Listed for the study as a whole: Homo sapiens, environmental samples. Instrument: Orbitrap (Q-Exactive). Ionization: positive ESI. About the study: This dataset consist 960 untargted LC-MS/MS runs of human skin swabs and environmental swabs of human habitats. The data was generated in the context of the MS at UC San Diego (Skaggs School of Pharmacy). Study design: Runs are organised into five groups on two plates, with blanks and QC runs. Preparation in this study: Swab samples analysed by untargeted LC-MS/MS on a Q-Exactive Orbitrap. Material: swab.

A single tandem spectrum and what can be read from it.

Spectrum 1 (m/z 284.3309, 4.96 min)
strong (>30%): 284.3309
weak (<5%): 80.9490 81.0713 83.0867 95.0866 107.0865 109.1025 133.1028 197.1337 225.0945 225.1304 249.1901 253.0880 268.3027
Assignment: Ion formula probably C19H42N+. This scan alone may not settle the call.
